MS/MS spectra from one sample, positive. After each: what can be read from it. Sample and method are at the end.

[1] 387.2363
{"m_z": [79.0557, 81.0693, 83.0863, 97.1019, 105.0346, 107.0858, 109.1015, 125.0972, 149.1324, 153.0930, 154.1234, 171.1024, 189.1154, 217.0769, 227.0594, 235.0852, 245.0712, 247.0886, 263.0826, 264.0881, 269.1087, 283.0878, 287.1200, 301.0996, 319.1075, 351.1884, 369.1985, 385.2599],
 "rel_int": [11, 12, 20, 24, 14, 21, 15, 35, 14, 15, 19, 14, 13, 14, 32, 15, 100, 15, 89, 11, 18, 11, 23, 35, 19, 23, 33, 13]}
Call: Best ion formula, uncertain: C20H35O7+. A better scan would help confirm this. Much of the strong signal is not assigned to this ion. Retention time: 4.7 min.

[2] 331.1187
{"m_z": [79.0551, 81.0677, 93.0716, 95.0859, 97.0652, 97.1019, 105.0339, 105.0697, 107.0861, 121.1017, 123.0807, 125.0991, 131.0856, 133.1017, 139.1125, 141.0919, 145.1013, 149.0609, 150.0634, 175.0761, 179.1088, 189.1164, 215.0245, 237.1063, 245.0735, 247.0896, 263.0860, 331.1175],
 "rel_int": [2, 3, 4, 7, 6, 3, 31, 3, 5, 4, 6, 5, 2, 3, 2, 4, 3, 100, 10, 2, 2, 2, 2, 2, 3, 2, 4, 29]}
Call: C18H19O6+; most likely C18H18O6 as [M+H]+. No structure assigned. Class: Benzene and substituted derivatives. Confidence 0.88. Retention time: 4.8 min.
Peaks:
- 331.1175 = C18H19O6+ (precursor)
- 149.0609 = C9H9O2+
- 123.0807 = C8H11O+
- 121.1017 = C9H13+
- 107.0861 = C8H11+
- 105.0339 = C7H5O+
- 97.0652 = C6H9O+
- 95.0859 = C7H11+
Chance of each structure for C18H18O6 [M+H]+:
- 11% O=C(OCCOOCCOC(=O)c1ccccc1)c1ccccc1 (in silico)
- 4% O=C(OCCOCCOC(=O)c1ccccc1O)c1ccccc1 (in silico)
- 85% other

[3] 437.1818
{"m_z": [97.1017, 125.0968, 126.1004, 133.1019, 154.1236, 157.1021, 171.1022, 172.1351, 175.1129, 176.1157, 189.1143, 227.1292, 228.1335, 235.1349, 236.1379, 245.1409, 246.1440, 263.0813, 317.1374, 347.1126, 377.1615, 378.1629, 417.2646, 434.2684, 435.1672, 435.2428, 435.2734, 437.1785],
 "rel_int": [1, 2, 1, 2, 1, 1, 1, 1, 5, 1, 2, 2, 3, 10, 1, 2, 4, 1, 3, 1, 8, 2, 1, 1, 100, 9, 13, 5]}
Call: Best ion formula, uncertain: C20H30NaO9+. A better scan would help confirm this. Much of the strong signal is not assigned to this ion. Retention time: 4.8 min.

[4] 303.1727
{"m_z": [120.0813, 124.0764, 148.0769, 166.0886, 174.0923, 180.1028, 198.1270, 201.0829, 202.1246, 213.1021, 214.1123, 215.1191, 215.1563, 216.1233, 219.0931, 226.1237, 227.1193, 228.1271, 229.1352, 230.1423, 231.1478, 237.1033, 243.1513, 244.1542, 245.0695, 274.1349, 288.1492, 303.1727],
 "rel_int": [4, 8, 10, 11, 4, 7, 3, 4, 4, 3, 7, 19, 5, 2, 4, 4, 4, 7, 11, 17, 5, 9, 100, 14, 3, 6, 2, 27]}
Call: C17H23N2O3+; most likely C17H22N2O3 as [M+H]+. No structure assigned. A better scan would help confirm this. Confidence 0.78. Retention time: 4.8 min.
Peaks:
- 303.1727 = C17H23N2O3+ (precursor)
- 243.1513 = C15H19N2O+ (loss of C2H4O2)
- 237.1033 = C15H13N2O+ (loss of C2H10O2)
- 229.1352 = C14H17N2O+ (loss of C3H6O2)
- 215.1563 = C14H19N2+ (loss of C3H4O3)
- 215.1191 = C13H15N2O+ (loss of C4H8O2)
- 180.1028 = C10H14NO2+
- 174.0923 = C11H12NO+
- 148.0769 = C9H10NO+
- 124.0764 = C7H10NO+
Chance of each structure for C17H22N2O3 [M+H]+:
- 15% CCC1=C(C)C(=O)NC1=Cc1[nH]c(C)c(CCC(=O)O)c1C
- 3% CCC1=C(CC)C(=Cc2[nH]cc(CCC(=O)O)c2C)NC1=O
- 82% other

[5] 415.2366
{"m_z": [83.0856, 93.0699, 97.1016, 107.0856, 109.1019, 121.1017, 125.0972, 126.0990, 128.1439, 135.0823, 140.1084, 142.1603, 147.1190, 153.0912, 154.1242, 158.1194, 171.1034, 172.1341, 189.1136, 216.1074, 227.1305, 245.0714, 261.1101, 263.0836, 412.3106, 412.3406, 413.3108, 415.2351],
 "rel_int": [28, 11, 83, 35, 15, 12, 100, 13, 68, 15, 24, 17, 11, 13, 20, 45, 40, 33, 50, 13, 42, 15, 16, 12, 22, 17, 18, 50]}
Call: Best ion formula, uncertain: C21H35O8+. A better scan would help confirm this. Much of the strong signal is not assigned to this ion. Retention time: 4.8 min.

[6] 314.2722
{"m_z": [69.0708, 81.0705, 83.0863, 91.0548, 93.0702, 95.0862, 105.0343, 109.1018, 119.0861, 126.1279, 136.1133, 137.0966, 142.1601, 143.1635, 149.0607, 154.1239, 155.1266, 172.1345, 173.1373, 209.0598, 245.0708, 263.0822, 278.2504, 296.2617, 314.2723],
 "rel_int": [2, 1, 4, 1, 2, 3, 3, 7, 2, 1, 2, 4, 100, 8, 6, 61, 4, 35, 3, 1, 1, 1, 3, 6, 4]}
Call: Best ion formula, uncertain: C18H36NO3+. A better scan would help confirm this. Confidence 0.78. Retention time: 4.8 min.
Peaks:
- 172.1345 = C9H18NO2+
- 154.1239 = C9H16NO+
- 142.1601 = C9H20N+
- 109.1018 = C8H13+
- 83.0863 = C6H11+

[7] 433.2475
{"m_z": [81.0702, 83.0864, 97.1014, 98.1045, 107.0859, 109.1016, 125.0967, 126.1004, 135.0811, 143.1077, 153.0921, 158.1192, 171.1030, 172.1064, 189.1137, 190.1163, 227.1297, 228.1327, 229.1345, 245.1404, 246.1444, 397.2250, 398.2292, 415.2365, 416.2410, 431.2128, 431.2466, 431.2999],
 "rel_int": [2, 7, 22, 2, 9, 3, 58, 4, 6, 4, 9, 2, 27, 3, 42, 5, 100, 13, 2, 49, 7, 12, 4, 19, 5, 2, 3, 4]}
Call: Best ion formula, uncertain: C21H37O9+. Retention time: 4.8 min.
Peaks:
- 415.2365 = C21H35O8+ (loss of H2O)
- 397.2250 = C21H33O7+ (loss of 2 H2O)
- 245.1404 = C12H21O5+
- 227.1297 = C12H19O4+
- 189.1137 = C9H17O4+
- 171.1030 = C9H15O3+
- 153.0921 = C9H13O2+
- 143.1077 = C8H15O2+
- 135.0811 = C9H11O+
- 125.0967 = C8H13O+
- 107.0859 = C8H11+
- 97.1014 = C7H13+
- 83.0864 = C6H11+

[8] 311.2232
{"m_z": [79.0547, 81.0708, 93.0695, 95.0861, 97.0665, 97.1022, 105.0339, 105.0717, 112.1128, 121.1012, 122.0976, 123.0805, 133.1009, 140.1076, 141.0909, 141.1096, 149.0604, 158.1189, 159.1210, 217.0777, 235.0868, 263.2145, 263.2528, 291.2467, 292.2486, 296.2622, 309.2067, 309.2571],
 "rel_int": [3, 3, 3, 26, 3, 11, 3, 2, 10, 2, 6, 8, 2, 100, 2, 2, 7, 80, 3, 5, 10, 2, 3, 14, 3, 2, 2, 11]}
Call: The ion is C18H31O4+. A better scan would help confirm this. Much of the strong signal is not assigned to this ion. Retention time: 5.0 min.

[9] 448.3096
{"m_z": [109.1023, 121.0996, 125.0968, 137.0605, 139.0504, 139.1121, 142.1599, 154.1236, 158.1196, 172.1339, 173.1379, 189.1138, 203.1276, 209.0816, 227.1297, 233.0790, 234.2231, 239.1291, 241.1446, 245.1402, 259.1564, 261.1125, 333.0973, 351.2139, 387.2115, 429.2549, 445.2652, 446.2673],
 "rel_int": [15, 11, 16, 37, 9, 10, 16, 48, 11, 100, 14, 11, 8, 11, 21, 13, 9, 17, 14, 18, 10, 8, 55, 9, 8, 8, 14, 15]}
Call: C26H42NO5+; most likely C26H41NO5 as [M+H]+. No structure assigned. Class: Steroids and steroid derivatives. A better scan would help confirm this. Confidence 0.81. Retention time: 5.0 min.
Peaks:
- 351.2139 = C20H31O5+ (loss of C6H11N)
- 261.1125 = C15H17O4+
- 241.1446 = C13H21O4+
- 239.1291 = C13H19O4+
- 234.2231 = C16H28N+
- 233.0790 = C13H13O4+
- 209.0816 = C11H13O4+
- 203.1276 = C10H19O4+
- 172.1339 = C9H18NO2+
- 154.1236 = C9H16NO+
- 142.1599 = C9H20N+
- 139.1121 = C9H15O+
- 137.0605 = C8H9O2+
- 125.0968 = C8H13O+
- 121.0996 = C9H13+
- 109.1023 = C8H13+
Chance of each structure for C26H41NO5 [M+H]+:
- 10% CC(CCC(=O)NCC(=O)O)C1CCC2C3CCC4CC(O)CCC4(C)C3CC(=O)C12C (in silico)
- 90% other

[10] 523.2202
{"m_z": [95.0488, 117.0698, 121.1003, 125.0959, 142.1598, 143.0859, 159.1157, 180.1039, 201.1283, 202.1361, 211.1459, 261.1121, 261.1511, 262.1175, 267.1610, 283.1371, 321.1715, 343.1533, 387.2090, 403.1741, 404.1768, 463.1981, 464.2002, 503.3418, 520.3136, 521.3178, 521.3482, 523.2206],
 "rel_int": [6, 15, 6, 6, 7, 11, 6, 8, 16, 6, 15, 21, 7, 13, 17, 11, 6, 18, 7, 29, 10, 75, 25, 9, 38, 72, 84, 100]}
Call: C24H36NaO11+; most likely C24H36O11 as [M+Na]+. No structure assigned. A better scan would help confirm this. Confidence 0.79. Retention time: 5.0 min.
Peaks:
- 387.2090 = C21H32NaO5+
- 343.1533 = C18H24NaO5+
- 321.1715 = C18H25O5+
- 283.1371 = C11H23O8+
- 267.1610 = C15H23O4+
- 261.1511 = C16H21O3+
- 201.1283 = C14H17O+
- 143.0859 = C11H11+
- 125.0959 = C8H13O+
- 117.0698 = C9H9+
- 95.0488 = C6H7O+

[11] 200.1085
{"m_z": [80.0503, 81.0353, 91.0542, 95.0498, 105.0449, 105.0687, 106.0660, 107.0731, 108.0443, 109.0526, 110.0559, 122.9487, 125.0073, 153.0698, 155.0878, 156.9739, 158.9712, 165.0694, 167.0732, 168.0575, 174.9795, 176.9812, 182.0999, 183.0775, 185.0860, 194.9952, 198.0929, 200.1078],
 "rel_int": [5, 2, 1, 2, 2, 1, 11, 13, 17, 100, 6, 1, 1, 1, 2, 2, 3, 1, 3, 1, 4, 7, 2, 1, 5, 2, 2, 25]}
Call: [M+H]+ of C13H13NO; a weak lead is 3-(4-methylanilino)phenol, Cc1ccc(Nc2cccc(O)c2)cc1 or something close to it. Class: Benzene and substituted derivatives. Confidence 0.51. Retention time: 5.1 min.
Peaks:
- 200.1078 = C13H14NO+ (precursor)
- 108.0443 = C6H6NO+ (loss of C7H8)
- 106.0660 = C7H8N+ (loss of C6H6O)
- 80.0503 = C5H6N+

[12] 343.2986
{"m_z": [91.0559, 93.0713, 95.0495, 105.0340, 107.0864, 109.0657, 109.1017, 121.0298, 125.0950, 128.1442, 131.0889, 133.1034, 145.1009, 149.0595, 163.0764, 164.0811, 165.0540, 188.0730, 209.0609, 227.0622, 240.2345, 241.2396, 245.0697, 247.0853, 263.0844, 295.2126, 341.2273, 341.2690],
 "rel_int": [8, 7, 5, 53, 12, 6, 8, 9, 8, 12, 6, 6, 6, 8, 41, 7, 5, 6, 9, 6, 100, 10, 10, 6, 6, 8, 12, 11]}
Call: The ion is C19H39N2O3+. Class: Carboxylic acids and derivatives. A better scan would help confirm this. Confidence 0.98. Retention time: 5.2 min.
Peaks:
- 240.2345 = C15H30NO+
- 163.0764 = C10H11O2+
- 149.0595 = C9H9O2+
- 145.1009 = C11H13+
- 128.1442 = C8H18N+
- 125.0950 = C8H13O+
- 121.0298 = C7H5O2+
- 109.1017 = C8H13+
- 109.0657 = C7H9O+
- 107.0864 = C8H11+
- 105.0340 = C7H5O+
- 95.0495 = C6H7O+
- 93.0713 = C7H9+
- 91.0559 = C7H7+

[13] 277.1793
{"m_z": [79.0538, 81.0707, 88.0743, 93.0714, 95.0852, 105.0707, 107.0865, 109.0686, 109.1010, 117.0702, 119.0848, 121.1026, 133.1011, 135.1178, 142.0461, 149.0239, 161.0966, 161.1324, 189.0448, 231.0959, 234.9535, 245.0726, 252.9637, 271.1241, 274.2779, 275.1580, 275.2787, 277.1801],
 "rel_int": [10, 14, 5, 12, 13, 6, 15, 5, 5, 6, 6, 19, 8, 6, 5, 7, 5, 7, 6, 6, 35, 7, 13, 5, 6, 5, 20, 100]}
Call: The ion is C17H25O3+. A better scan would help confirm this. Retention time: 5.2 min.

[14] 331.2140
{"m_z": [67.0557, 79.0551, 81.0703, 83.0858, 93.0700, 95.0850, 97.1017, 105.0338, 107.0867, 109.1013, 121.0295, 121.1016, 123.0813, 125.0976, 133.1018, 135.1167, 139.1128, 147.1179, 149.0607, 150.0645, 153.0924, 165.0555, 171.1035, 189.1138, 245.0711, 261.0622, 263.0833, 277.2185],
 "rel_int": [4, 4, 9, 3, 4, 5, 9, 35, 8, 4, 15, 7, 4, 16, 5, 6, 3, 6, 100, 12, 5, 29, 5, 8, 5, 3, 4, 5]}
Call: Best ion formula, uncertain: C17H31O6+. This ion alone may not settle the call. Confidence 0.70. Retention time: 5.3 min.
Peaks:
- 189.1138 = C9H17O4+
- 165.0555 = C9H9O3+
- 153.0924 = C9H13O2+
- 149.0607 = C9H9O2+
- 147.1179 = C11H15+
- 135.1167 = C10H15+
- 133.1018 = C10H13+
- 125.0976 = C8H13O+
- 121.1016 = C9H13+
- 121.0295 = C7H5O2+
- 107.0867 = C8H11+
- 105.0338 = C7H5O+
- 97.1017 = C7H13+
- 95.0850 = C7H11+
- 81.0703 = C6H9+

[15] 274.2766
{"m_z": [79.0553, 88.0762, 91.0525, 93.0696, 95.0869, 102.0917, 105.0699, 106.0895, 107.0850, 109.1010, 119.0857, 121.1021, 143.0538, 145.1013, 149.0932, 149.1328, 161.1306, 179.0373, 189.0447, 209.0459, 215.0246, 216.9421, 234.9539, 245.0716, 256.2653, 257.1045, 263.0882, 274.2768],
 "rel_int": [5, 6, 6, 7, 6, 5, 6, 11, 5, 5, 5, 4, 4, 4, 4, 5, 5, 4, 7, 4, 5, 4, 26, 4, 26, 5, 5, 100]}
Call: Best ion formula, uncertain: C16H36NO2+. A better scan would help confirm this. Retention time: 5.3 min.

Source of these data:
Sample origin: Homo sapiens
Mass spectrometer: impact
Method: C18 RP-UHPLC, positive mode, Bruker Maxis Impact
Material: Stool
Dataset: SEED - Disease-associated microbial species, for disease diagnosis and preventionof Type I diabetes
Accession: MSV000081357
